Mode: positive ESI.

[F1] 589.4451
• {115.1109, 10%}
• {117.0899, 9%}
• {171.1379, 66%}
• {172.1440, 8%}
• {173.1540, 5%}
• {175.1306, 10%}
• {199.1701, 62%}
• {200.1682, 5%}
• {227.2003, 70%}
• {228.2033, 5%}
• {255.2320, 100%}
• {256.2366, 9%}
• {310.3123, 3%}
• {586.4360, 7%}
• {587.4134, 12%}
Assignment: Best ion formula, uncertain: C36H61O6+. This scan alone may not settle the call. Eluted at 8.8 min.
Peak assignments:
  115.1109 C7H15O+
  117.0899 C6H13O2+
  171.1379 C10H19O2+
  173.1540 C10H21O2+
  199.1701 C12H23O2+
  227.2003 C14H27O2+
  255.2320 C16H31O2+

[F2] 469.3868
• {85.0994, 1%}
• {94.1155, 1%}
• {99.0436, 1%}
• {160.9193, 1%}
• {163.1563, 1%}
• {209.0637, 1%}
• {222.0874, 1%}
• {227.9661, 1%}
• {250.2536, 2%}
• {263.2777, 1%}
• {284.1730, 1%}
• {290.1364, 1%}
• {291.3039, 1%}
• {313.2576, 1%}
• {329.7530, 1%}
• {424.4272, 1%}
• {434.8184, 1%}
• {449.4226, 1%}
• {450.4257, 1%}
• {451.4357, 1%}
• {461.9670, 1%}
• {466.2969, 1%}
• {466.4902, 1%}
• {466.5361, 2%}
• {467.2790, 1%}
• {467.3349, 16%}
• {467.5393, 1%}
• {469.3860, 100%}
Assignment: Best ion formula, uncertain: C26H54NaO5+. This ion alone may not settle the call. Eluted at 8.6 min.

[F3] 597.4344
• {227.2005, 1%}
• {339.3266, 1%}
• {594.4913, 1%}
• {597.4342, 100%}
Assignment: Best ion formula, uncertain: C32H62NaO8+. This ion alone may not settle the call. Eluted at 8.7 min.
Peak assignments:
  227.2005 C14H27O2+
  339.3266 C22H43O2+
  597.4342 C32H62NaO8+ (precursor)

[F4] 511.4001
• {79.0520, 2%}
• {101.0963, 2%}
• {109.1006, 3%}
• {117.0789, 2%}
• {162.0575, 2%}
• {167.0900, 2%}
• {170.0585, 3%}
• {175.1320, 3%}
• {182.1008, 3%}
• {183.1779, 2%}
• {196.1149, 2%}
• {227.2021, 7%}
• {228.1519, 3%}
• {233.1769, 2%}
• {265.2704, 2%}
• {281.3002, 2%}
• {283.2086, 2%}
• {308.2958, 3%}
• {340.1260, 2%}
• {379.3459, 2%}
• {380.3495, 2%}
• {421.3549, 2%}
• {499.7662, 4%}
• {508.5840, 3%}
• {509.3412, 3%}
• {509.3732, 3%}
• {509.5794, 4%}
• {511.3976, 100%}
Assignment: Best ion formula, uncertain: C28H56NaO6+. This scan alone may not settle the call. Eluted at 8.7 min.

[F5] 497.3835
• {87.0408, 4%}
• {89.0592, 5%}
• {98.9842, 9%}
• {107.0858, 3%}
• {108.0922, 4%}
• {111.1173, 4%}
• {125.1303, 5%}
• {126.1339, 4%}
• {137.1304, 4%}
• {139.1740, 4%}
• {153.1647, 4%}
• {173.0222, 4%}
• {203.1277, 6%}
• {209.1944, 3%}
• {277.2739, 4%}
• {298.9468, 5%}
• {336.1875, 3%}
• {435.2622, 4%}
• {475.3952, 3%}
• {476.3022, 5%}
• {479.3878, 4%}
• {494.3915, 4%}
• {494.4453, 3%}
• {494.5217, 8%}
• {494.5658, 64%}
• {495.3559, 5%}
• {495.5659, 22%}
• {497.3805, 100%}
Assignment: Small ions: 111.1173 C8H15+, 89.0592 C4H9O2+. No confident formula. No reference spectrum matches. Eluted at 8.7 min.

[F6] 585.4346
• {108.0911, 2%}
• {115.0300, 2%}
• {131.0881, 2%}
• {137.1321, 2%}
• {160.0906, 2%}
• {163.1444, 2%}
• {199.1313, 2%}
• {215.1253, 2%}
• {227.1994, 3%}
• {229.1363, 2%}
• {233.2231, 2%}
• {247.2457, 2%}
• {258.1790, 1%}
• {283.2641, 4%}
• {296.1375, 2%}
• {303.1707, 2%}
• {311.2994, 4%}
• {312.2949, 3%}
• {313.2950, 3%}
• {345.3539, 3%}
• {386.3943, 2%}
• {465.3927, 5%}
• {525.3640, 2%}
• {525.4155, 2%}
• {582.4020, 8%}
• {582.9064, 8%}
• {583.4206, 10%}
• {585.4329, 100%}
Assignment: Best ion formula, uncertain: C31H62NaO8+. This scan alone may not settle the call. Eluted at 8.6 min.

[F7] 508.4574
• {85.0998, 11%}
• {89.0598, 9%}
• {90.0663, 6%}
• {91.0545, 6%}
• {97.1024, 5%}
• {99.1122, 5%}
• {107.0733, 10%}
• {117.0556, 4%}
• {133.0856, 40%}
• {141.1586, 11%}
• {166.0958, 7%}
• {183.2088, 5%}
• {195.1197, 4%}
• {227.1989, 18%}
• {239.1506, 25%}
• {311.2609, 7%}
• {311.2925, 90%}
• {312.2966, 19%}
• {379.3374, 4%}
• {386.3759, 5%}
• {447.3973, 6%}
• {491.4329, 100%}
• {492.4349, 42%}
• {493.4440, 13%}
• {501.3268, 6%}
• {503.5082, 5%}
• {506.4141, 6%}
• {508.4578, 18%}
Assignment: Best ion formula, uncertain: C28H62NO6+. This ion alone may not settle the call. Eluted at 8.6 min.

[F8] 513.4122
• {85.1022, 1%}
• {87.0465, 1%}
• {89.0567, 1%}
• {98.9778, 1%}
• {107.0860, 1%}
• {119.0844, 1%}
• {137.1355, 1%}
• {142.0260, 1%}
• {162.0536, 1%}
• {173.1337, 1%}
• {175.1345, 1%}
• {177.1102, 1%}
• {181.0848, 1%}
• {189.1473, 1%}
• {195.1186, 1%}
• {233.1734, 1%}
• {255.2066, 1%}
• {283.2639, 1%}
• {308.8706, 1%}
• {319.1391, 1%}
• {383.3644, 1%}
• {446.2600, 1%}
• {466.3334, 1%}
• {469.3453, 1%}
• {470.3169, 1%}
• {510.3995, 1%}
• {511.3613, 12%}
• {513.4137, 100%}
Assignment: Best ion formula, uncertain: C28H58NaO6+. This ion alone may not settle the call. Eluted at 8.6 min.

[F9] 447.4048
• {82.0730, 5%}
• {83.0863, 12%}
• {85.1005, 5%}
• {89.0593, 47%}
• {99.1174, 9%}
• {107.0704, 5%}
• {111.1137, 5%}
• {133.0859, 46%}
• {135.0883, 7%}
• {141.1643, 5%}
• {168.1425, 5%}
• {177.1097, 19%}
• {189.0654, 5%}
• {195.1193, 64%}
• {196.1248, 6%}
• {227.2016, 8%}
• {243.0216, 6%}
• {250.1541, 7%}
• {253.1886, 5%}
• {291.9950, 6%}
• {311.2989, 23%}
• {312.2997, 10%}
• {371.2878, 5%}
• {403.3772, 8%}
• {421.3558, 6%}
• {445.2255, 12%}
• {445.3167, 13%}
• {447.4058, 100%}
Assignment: Best ion formula, uncertain: C26H55O5+. This scan alone may not settle the call. Eluted at 8.6 min.

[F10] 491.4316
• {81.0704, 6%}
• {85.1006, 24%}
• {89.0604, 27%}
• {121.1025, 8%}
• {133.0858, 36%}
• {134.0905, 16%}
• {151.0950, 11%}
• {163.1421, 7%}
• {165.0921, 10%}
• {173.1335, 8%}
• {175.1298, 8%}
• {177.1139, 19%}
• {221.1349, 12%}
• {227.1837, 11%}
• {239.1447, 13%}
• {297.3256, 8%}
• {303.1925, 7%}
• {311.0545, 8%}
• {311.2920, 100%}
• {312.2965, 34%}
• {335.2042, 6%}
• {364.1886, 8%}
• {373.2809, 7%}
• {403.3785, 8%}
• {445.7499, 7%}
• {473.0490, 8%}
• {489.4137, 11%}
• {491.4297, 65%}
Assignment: The ion is C28H59O6+. This scan alone may not settle the call. Some main peaks are unassigned, so the spectrum may be mixed. Eluted at 8.5 min.

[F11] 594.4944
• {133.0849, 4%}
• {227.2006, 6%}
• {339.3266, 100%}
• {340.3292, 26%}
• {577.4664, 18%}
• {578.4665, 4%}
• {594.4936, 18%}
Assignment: Likely formula C32H64O8 ([M+NH4]+, ion C32H68NO8+). Some main peaks are unassigned, so the spectrum may be mixed. Eluted at 8.7 min.

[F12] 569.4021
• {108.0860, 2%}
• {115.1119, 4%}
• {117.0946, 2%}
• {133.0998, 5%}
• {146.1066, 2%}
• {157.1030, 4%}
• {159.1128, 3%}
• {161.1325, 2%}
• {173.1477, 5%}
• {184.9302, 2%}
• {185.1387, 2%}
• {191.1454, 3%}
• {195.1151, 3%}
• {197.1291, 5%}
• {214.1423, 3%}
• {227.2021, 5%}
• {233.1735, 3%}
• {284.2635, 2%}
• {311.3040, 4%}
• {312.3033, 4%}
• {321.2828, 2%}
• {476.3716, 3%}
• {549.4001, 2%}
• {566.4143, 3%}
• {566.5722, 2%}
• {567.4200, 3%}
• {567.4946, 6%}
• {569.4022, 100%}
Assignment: Best ion formula, uncertain: C30H58NaO8+. This scan alone may not settle the call. Eluted at 8.6 min.

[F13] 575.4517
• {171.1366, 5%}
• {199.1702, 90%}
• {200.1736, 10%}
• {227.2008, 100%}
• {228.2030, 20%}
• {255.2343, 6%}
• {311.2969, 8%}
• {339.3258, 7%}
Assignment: Best ion formula, uncertain: C32H63O8+. This scan alone may not settle the call. Eluted at 8.7 min.

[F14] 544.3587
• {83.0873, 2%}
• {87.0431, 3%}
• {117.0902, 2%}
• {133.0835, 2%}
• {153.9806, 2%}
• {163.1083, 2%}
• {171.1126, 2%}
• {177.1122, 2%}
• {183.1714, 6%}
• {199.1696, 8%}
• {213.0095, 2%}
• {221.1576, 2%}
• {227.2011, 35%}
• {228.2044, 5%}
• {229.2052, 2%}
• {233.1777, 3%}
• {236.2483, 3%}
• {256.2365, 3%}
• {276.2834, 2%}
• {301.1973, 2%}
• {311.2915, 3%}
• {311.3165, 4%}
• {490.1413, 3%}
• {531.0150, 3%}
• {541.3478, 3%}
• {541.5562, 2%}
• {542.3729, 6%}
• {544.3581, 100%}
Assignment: Small ions: 87.0431 C4H7O2+. No confident formula. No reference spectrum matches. Eluted at 8.7 min.

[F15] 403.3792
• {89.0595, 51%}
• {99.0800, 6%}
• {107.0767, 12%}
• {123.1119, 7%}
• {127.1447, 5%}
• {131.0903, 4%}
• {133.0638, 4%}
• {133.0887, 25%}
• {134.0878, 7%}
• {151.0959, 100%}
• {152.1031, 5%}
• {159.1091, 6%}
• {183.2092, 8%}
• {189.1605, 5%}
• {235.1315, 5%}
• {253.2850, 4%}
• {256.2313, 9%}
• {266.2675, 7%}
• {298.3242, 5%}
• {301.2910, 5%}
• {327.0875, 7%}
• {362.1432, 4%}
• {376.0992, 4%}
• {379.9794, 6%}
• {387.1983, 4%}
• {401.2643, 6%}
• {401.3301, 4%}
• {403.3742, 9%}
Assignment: Likely formula C24H50O4 ([M+H]+, ion C24H51O4+). This scan alone may not settle the call. Eluted at 8.6 min.
Peak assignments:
  99.0800 C6H11O+
  151.0959 C6H15O4+
  403.3742 C24H51O4+ (precursor)
Chance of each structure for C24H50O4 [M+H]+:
  2-[2-(2-octadecoxyethoxy)ethoxy]ethanol, CCCCCCCCCCCCCCCCCCOCCOCCOCCO (35%)
  something else (65%)

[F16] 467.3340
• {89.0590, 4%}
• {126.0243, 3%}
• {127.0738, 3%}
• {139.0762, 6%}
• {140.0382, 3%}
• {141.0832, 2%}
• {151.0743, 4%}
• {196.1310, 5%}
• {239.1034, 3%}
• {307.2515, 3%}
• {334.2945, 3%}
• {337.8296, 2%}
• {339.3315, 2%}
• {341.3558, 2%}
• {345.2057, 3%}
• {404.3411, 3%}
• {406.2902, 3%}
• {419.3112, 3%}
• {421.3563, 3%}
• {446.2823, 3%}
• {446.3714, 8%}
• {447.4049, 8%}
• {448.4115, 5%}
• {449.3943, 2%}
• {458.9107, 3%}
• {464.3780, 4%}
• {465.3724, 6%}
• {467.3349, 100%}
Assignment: Best ion formula, uncertain: C25H48NaO6+. This ion alone may not settle the call. Eluted at 8.5 min.

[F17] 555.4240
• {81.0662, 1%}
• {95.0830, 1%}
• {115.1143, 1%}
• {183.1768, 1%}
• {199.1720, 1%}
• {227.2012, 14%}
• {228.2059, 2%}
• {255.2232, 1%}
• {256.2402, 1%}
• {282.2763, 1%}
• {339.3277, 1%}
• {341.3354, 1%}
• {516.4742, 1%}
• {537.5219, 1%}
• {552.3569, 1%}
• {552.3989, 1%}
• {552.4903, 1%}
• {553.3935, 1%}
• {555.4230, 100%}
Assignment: [M+Na]+ of C30H60O7; a weak lead is CCCCCCCCCCCC(=O)OCCOCCOCCOCCOCCOCCCCCCCC or something close to it. This scan alone may not settle the call. Eluted at 8.7 min.
Peak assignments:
  227.2012 C14H27O2+
  555.4230 C30H60NaO7+ (precursor)
Chance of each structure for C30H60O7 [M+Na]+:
  CCCCCCCCCCCC(=O)OCCOCCOCCOCCOCCOCCCCCCCC (63%)
  something else (37%)

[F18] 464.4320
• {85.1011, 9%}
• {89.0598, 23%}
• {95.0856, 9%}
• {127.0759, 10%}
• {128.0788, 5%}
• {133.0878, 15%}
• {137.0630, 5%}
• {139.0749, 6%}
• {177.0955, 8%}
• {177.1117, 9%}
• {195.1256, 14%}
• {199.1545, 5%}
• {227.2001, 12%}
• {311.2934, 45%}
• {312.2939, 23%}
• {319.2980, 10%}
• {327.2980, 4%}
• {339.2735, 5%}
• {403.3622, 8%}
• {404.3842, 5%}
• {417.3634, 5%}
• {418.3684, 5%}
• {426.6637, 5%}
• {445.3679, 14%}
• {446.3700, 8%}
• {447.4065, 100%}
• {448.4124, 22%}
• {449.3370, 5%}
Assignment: Best ion formula, uncertain: C26H58NO5+. This ion alone may not settle the call. Eluted at 8.6 min.

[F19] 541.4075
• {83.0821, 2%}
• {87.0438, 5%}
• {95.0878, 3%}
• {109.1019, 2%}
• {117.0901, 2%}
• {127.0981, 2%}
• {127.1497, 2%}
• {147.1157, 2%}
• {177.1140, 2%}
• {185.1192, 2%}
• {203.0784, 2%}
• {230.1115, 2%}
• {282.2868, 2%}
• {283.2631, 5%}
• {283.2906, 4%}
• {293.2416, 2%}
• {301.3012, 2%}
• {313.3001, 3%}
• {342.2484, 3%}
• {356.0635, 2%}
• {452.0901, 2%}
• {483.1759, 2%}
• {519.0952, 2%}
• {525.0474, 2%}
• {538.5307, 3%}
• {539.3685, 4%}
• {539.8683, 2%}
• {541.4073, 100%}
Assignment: Best ion formula, uncertain: C29H58NaO7+. This ion alone may not settle the call. Eluted at 8.6 min.

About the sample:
Organism: Homo sapiens
Acquired on: maXis impact HD
Material: stool (fecal swab)
Extract: 90% ethanol-water
Method: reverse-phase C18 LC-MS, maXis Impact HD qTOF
Project: American Gut Phase 1 - Metabolomics
